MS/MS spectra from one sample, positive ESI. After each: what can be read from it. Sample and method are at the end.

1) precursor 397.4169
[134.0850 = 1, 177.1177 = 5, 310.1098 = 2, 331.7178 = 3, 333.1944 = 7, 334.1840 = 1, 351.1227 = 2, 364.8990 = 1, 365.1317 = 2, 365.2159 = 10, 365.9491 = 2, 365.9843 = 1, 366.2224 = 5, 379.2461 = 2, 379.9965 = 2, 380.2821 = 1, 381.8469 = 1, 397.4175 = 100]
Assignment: Tentative composition C25H53N2O+. This scan alone may not settle the call. Eluted at 915 s.

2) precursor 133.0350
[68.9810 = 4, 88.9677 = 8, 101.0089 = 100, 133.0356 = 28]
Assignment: Probably not a sample metabolite as such: magnesium adduct ion, MgC3H9O4+. This scan alone may not settle the call. Eluted at 917 s.

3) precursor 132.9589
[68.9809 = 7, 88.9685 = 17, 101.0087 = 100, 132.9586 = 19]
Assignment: Reads as inorganic or metal-containing ion. This scan alone may not settle the call. Eluted at 920 s.

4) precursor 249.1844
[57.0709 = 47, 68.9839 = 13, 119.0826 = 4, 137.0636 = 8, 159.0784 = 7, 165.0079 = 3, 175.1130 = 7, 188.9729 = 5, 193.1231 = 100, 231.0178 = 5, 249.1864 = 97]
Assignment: Fragment formulas: 193.1231 C12H17O2+, 175.1130 C12H15O+, 57.0709 C4H9+. [M+H]+ of C16H24O2, probably 3',5'-Bis(tert-butyl)-4'-hydroxyacetophenone, CC(=O)c1cc(C(C)(C)C)c(O)c(C(C)(C)C)c1. Eluted at 924 s.
Ranked candidates for C16H24O2 [M+H]+: 3',5'-Bis(tert-butyl)-4'-hydroxyacetophenone, CC(=O)c1cc(C(C)(C)C)c(O)c(C(C)(C)C)c1: 0.74; 1-(3,5-ditert-butyl-2-hydroxyphenyl)ethanone, CC(=O)c1cc(C(C)(C)C)cc(C(C)(C)C)c1O: 0.03; 7-tert-butyl-2,2,8-trimethyl-3,4-dihydrochromen-6-ol, Cc1c2c(cc(O)c1C(C)(C)C)CCC(C)(C)O2: 0.03; other: 0.20

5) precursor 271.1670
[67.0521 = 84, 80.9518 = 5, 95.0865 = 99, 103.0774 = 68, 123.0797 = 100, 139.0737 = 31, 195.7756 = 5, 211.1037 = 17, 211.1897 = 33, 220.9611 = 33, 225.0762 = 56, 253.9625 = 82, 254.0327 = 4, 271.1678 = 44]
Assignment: Tentative composition C16H24NaO2+. This ion alone may not settle the call. Eluted at 926 s.

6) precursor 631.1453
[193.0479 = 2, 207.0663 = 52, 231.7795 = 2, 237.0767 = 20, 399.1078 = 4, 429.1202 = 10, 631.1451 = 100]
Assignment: Likely formula C31H28O13 ([M+Na]+, ion C31H28NaO13+). This ion alone may not settle the call. Eluted at 929 s.

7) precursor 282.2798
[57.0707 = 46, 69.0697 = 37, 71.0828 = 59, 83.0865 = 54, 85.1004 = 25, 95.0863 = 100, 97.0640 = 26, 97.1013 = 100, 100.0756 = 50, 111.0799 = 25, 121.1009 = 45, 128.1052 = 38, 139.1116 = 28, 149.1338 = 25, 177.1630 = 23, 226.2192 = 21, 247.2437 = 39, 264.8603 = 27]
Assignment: Precursor loses H2O + NH3 to 247.2437. Fragment formulas: 97.1013 C7H13+, 95.0863 C7H11+. Tentatively the lipid FA 18:1 amide (C18H35NO, [M+H]+). Eluted at 930 s.

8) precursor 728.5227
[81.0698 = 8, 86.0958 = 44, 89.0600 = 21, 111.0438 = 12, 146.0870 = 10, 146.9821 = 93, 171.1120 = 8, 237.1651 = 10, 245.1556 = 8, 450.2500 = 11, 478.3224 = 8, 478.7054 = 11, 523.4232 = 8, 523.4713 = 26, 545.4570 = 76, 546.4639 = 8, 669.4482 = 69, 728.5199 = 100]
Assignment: Precursor loses C3H9N to 669.4482. Peaks explained: 669.4482 C35H67NaO8P+, 146.9821 C2H5NaO4P+. Likely formula C38H76NO8P ([M+Na]+, ion C38H76NNaO8P+). Likely class: Glycerophospholipids. Eluted at 930 s.

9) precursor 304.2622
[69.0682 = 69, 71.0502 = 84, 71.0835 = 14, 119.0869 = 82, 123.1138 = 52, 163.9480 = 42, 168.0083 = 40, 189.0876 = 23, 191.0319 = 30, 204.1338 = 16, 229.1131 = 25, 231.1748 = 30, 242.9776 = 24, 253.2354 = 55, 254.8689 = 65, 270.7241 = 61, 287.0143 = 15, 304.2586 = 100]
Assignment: Not annotated. Eluted at 933 s.

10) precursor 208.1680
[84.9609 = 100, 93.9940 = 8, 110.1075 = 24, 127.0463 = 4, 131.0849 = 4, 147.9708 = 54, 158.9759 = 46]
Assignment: Tentative composition C11H23NNaO+. This ion alone may not settle the call. Much of the strong signal is not assigned to this ion. Eluted at 933 s.

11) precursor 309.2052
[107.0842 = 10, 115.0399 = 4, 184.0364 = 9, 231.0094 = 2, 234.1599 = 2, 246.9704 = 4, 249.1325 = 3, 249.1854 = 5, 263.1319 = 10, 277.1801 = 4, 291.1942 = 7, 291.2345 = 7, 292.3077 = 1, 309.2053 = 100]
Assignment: Precursor loses H2O to 291.1942, CH4O to 277.1801. Eluted at 934 s.

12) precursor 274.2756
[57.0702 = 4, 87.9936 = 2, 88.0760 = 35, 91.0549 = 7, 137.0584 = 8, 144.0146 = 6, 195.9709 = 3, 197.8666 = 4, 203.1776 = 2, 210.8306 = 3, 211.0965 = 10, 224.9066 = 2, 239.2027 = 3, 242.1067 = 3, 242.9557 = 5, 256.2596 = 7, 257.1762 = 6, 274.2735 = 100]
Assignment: Fragments: 88.0760 C4H10NO+, 57.0702 C4H9+. Tentative composition C16H36NO2+. Eluted at 936 s.

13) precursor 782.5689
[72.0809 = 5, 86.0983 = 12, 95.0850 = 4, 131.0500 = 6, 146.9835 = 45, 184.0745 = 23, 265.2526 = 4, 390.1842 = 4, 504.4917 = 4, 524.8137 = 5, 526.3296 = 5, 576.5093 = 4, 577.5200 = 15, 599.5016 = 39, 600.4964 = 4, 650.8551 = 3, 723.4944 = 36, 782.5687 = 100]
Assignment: Precursor loses C3H9N to 723.4944. Fragments: 723.4944 C39H73NaO8P+, 131.0500 C9H7O+, 72.0809 C4H10N+. Ion formula C42H82NNaO8P+; adduct and structure open. Likely class: Glycerophospholipids. Eluted at 937 s.

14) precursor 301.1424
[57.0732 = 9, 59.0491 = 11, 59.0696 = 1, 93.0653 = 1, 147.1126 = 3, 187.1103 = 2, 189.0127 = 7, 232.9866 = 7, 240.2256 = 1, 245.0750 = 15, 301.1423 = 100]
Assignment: Main product ions: 187.1103 C11H16NaO+, 59.0491 C3H7O+. Tentative composition C16H22NaO4+. Eluted at 937 s.

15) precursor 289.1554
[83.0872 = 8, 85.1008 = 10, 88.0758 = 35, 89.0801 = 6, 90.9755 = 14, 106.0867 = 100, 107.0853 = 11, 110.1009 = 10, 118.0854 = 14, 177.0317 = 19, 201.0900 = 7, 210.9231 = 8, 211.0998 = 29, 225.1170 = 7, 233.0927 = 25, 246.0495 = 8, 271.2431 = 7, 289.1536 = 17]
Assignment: Precursor loses C4H8 to 233.0927. Ion formula C12H27NaO4P+; adduct and structure open. This ion alone may not settle the call. Much of the strong signal is not assigned to this ion. Eluted at 938 s.

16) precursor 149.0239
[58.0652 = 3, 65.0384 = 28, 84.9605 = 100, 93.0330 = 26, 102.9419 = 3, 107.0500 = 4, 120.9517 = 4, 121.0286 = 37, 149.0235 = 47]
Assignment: Precursor loses CO to 121.0286. Fragment formulas: 121.0286 C7H5O2+, 65.0384 C5H5+. Tentative composition C8H5O3+. Eluted at 940 s.

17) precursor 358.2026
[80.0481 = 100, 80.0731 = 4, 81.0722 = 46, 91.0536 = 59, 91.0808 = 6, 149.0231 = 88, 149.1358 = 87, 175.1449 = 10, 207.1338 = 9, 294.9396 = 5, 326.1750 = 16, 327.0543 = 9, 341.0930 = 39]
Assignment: Precursor loses CH4O to 326.1750. Main product ions: 326.1750 C20H24NO3+, 149.0231 C8H5O3+, 91.0536 C7H7+. Tentative composition C21H28NO4+. Eluted at 941 s.

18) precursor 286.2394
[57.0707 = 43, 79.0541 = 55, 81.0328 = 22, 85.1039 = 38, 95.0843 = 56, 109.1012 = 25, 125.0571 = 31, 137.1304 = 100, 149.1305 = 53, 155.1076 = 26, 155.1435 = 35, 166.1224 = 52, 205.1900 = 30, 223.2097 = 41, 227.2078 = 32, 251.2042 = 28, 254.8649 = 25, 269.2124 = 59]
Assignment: Precursor loses NH3 to 269.2124. Fragments: 269.2124 C16H29O3+, 79.0541 C6H7+. Tentative composition C16H32NO3+. Much of the strong signal is not assigned to this ion. Eluted at 943 s.

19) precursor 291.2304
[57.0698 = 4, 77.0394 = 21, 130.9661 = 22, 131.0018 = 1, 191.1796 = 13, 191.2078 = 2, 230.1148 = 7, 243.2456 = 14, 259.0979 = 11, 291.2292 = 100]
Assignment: Ion formula C17H32NaO2+; adduct and structure open. This ion alone may not settle the call. Eluted at 945 s.

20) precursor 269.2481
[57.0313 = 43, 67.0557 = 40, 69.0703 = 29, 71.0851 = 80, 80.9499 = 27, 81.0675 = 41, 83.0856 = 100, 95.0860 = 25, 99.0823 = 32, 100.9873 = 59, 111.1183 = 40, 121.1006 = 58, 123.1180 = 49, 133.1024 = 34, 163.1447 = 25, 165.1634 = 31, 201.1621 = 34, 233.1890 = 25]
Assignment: Peaks explained: 83.0856 C6H11+, 71.0851 C5H11+. Tentatively the lipid FA 17:1 (C17H32O2, [M+H]+). Eluted at 946 s.

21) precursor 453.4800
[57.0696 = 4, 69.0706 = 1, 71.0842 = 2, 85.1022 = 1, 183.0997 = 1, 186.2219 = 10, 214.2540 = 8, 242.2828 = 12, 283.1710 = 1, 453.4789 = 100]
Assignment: Fragments: 214.2540 C14H32N+, 186.2219 C12H28N+, 85.1022 C6H13+, 69.0706 C5H9+, 57.0696 C4H9+. Ion formula C29H61N2O+; adduct and structure open. Likely class: Organic carbonic acids and derivatives. Eluted at 949 s.

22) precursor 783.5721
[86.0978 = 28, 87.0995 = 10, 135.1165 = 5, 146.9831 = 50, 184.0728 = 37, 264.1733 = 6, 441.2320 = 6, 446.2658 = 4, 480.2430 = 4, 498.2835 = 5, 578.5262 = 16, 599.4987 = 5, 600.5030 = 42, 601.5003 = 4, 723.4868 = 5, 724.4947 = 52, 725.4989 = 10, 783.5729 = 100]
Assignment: Precursor loses C3H9N to 724.4947. Eluted at 952 s.

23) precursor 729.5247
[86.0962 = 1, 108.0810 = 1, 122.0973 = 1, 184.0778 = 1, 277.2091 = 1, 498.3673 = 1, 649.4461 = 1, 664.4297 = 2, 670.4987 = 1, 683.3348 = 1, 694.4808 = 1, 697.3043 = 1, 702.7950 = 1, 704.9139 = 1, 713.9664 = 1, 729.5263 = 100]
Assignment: Tentative composition C38H76NNaO8P+. The selected precursor is its M+1 isotope peak. Eluted at 962 s.

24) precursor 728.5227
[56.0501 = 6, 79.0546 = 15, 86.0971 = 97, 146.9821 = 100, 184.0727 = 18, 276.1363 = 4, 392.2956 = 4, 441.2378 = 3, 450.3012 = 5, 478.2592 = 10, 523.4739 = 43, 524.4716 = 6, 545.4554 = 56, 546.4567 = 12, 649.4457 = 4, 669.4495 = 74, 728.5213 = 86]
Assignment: Precursor loses C3H9N to 669.4495. Peaks explained: 669.4495 C35H67NaO8P+, 146.9821 C2H5NaO4P+, 86.0971 C5H12N+. Likely formula C38H76NO8P ([M+Na]+, ion C38H76NNaO8P+). Likely class: Glycerophospholipids. Eluted at 962 s.

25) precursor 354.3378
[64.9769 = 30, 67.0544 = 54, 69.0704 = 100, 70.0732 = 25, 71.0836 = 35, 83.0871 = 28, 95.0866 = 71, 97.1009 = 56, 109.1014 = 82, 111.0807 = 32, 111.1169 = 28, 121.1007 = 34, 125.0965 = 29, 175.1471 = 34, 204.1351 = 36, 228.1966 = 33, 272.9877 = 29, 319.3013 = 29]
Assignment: Precursor loses H2O + NH3 to 319.3013. Main product ions: 109.1014 C8H13+, 95.0866 C7H11+, 69.0704 C5H9+. Tentative composition C22H44NO2+. Eluted at 964 s.

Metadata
Organism: Mus musculus
Mass spectrometer: 6545 Q-TOF LC/MS
Study design: Bronchoalveolar lavage fluid from mice with or without induced acute respiratory distress syndrome (ARDS) was profiled by untargeted metabolomics. ARDS mice were treated with engineered extracellular vesicles carrying IL10 or IL4, compared with LPS-only and sham groups and healthy controls.
Preparation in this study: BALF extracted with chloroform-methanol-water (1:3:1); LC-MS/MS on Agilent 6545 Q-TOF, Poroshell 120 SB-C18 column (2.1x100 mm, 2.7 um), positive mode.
Treatment: LPS ARDS plus IL4 engineered EVs
Latitude and longitude as deposited: 40.00 N, 83.02 W
Health: ARDS model
Material: bronchoalveolar lavage fluid
Extract: chloroform-methanol-water (1:3:1)
Title: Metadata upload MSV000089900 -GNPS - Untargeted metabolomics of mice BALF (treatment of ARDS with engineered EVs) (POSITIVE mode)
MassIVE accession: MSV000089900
